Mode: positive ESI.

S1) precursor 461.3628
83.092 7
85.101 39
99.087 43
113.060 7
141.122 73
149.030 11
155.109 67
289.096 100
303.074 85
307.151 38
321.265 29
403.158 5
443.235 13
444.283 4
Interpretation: Ion formula C29H49O4+; adduct and structure open. A better scan would help confirm this. Some main peaks are unassigned, so the spectrum may be mixed. RT = 1451 s

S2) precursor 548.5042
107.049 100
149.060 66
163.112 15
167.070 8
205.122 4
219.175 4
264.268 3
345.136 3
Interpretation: Likely Irganox 1076, CCCCCCCCCCCCCCCCCCOC(=O)CCc1cc(C(C)(C)C)c(O)c(C(C)(C)C)c1 or a close isomer (C35H62O3, [M+NH4]+). Class: Fatty Acyls. Estimated probability 0.81. RT = 1391 s.
Assigned peaks: m/z 107.049 C7H7O+; m/z 149.060 C9H9O2+; m/z 163.112 C11H15O+; m/z 167.070 C9H11O3+; m/z 205.122 C13H17O2+; m/z 219.175 C15H23O+
Possible structures for C35H62O3 [M+NH4]+ (probability): Irganox 1076, CCCCCCCCCCCCCCCCCCOC(=O)CCc1cc(C(C)(C)C)c(O)c(C(C)(C)C)c1 0.81; other 0.19

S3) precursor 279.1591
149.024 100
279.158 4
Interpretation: Ion C16H23O4+, likely [M+H]+ of C16H22O4; structure open. Class: Benzene and substituted derivatives. Estimated probability 0.82. RT = 1446 s.
Assigned peaks: m/z 149.024 C8H5O3+ (loss of C8H18O); m/z 279.158 C16H23O4+ (precursor)
Possible structures for C16H22O4 [M+H]+ (probability): Dibutyl phthalate, CCCCOC(=O)c1ccccc1C(=O)OCCCC 0.30; Octyl hydrogen phthalate, CCCCCCCCOC(=O)c1ccccc1C(=O)O 0.05; Diisobutyl phthalate, CC(C)COC(=O)c1ccccc1C(=O)OCC(C)C 0.05; other 0.60

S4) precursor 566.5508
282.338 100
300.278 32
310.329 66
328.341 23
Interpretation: Tentative composition C36H72NO3+. A better scan would help confirm this. Some main peaks are unassigned, so the spectrum may be mixed. RT = 1398 s

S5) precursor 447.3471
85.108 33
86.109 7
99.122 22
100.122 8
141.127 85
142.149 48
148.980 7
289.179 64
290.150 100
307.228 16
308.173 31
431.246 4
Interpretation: Tentative composition C28H47O4+. RT = 1411 s

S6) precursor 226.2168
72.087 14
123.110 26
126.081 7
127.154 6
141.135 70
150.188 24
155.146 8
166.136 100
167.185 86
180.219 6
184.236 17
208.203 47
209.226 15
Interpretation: Tentative composition C14H28NO+. RT = 1423 s

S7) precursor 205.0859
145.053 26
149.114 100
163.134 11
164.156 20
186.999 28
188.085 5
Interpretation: Ion formula C12H13O3+; adduct and structure open. A better scan would help confirm this. Some main peaks are unassigned, so the spectrum may be mixed. RT = 1439 s

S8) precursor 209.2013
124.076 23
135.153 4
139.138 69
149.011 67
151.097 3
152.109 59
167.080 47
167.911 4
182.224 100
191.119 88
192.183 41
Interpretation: Tentative composition C13H25N2+. A better scan would help confirm this. Some main peaks are unassigned, so the spectrum may be mixed. RT = 1435 s

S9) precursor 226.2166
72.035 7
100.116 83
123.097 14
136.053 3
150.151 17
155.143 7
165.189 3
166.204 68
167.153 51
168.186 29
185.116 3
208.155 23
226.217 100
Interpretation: Tentative composition C14H28NO+. A better scan would help confirm this. Some main peaks are unassigned, so the spectrum may be mixed. RT = 1439 s

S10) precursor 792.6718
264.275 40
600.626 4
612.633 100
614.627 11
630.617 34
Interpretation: Tentative composition C48H90NO7+. RT = 1401 s

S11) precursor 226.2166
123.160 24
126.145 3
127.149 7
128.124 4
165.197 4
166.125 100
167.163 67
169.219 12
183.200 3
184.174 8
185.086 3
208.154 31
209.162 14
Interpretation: Tentative composition C14H28NO+. A better scan would help confirm this. Some main peaks are unassigned, so the spectrum may be mixed. RT = 1467 s

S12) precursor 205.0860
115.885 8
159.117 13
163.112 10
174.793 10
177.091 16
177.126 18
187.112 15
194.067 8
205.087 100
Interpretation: Tentative composition C12H13O3+. A better scan would help confirm this. RT = 1415 s

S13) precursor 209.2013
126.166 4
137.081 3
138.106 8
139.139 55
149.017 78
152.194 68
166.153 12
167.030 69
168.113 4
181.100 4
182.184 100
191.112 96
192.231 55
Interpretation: Ion formula C13H25N2+; adduct and structure open. A better scan would help confirm this. Some main peaks are unassigned, so the spectrum may be mixed. RT = 1414 s

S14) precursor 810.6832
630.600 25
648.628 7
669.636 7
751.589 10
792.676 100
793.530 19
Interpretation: Probably HexCer 42:2;O2, C48H91NO8, as [M+H]+. Estimated probability 0.74. RT = 1411 s.
Assigned peaks: m/z 630.600 C45H76N+ (loss of C3H16O8); m/z 648.628 C42H82NO3+ (loss of C6H10O5); m/z 792.676 C48H90NO7+ (loss of H2O)

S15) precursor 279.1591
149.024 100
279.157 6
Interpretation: Ion C16H23O4+, likely [M+H]+ of C16H22O4; structure open. Class: Benzene and substituted derivatives. Estimated probability 0.81. RT = 1460 s.
Assigned peaks: m/z 149.024 C8H5O3+ (loss of C8H18O); m/z 279.157 C16H23O4+ (precursor)
Possible structures for C16H22O4 [M+H]+ (probability): Dibutyl phthalate, CCCCOC(=O)c1ccccc1C(=O)OCCCC 0.30; Diisobutyl phthalate, CC(C)COC(=O)c1ccccc1C(=O)OCC(C)C 0.06; Octyl hydrogen phthalate, CCCCCCCCOC(=O)c1ccccc1C(=O)O 0.06; other 0.58

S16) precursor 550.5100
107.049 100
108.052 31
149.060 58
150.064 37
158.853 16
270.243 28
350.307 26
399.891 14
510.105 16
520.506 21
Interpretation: Tentative composition C35H66NO3+. What was isolated is the M+2 isotope of that ion. Estimated probability 0.72. RT = 1397 s

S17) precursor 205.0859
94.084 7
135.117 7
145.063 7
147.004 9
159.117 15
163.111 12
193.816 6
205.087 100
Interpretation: Ion formula C12H13O3+; adduct and structure open. A better scan would help confirm this. RT = 1438 s

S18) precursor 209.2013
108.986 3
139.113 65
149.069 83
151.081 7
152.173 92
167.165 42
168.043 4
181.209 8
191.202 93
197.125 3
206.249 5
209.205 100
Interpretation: Ion formula C13H25N2+; adduct and structure open. A better scan would help confirm this. RT = 1466 s

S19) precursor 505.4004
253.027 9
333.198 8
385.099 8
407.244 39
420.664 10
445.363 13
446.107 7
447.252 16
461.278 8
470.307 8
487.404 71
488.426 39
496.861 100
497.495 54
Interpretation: Tentative composition C30H53N2O4+. A better scan would help confirm this. RT = 1419 s

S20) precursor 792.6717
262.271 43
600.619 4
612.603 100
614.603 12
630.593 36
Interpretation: Ion formula C48H90NO7+; adduct and structure open. A better scan would help confirm this. RT = 1412 s

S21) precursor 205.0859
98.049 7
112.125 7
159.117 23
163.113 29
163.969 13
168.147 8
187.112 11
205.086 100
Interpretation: Ion formula C12H13O3+; adduct and structure open. A better scan would help confirm this. RT = 1451 s

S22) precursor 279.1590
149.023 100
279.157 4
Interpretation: Ion C16H23O4+, likely [M+H]+ of C16H22O4; structure open. Class: Benzene and substituted derivatives. Estimated probability 0.81. RT = 1468 s.
Assigned peaks: m/z 149.023 C8H5O3+ (loss of C8H18O); m/z 279.157 C16H23O4+ (precursor)
Possible structures for C16H22O4 [M+H]+ (probability): Dibutyl phthalate, CCCCOC(=O)c1ccccc1C(=O)OCCCC 0.30; Octyl hydrogen phthalate, CCCCCCCCOC(=O)c1ccccc1C(=O)O 0.06; Diisobutyl phthalate, CC(C)COC(=O)c1ccccc1C(=O)OCC(C)C 0.06; other 0.58

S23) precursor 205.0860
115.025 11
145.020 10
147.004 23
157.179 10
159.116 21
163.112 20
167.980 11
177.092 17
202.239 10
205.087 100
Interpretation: Tentative composition C12H13O3+. A better scan would help confirm this. RT = 1466 s

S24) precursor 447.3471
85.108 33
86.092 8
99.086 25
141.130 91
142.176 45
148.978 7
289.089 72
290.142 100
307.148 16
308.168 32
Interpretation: Tentative composition C28H47O4+. A better scan would help confirm this. Some main peaks are unassigned, so the spectrum may be mixed. RT = 1402 s

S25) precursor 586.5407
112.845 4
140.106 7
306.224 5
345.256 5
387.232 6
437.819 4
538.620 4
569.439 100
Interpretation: Tentative composition C35H72NO5+. A better scan would help confirm this. Some main peaks are unassigned, so the spectrum may be mixed. RT = 1388 s

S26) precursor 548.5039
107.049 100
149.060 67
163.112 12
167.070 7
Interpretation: Likely Irganox 1076, CCCCCCCCCCCCCCCCCCOC(=O)CCc1cc(C(C)(C)C)c(O)c(C(C)(C)C)c1 or a close isomer (C35H62O3, [M+NH4]+). Class: Fatty Acyls. Estimated probability 0.81. RT = 1398 s.
Assigned peaks: m/z 107.049 C7H7O+; m/z 149.060 C9H9O2+; m/z 163.112 C11H15O+; m/z 167.070 C9H11O3+
Possible structures for C35H62O3 [M+NH4]+ (probability): Irganox 1076, CCCCCCCCCCCCCCCCCCOC(=O)CCc1cc(C(C)(C)C)c(O)c(C(C)(C)C)c1 0.81; other 0.19

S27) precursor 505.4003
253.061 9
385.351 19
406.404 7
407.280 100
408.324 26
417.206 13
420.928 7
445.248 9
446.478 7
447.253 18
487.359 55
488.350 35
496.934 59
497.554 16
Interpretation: Tentative composition C30H53N2O4+. A better scan would help confirm this. Some main peaks are unassigned, so the spectrum may be mixed. RT = 1448 s

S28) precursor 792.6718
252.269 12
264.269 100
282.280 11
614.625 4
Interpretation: Probably HexCer 42:2;O2, C48H91NO8, as [M+H-H2O]+. Estimated probability 0.73. RT = 1401 s.
Assigned peaks: m/z 252.269 C17H34N+; m/z 264.269 C18H34N+; m/z 282.280 C18H36NO+

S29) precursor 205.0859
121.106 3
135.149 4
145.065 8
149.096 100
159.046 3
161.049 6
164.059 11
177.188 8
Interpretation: Tentative composition C12H13O3+. A better scan would help confirm this. Estimated probability 0.89. RT = 1452 s.
Assigned peaks: m/z 145.065 C10H9O+ (loss of C2H4O2); m/z 149.096 C10H13O+ (loss of C2O2)
Possible structures for C12H12O3 [M+H]+ (probability): 4-ethyl-7-methoxycoumarin, CCc1cc(=O)oc2cc(OC)ccc12 0.15; other 0.85

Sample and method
Mass spectrometer: LTQ Velos ETD
Run type: pooled QC
Method: LC-MS/MS lipidomics, positive mode
Dataset: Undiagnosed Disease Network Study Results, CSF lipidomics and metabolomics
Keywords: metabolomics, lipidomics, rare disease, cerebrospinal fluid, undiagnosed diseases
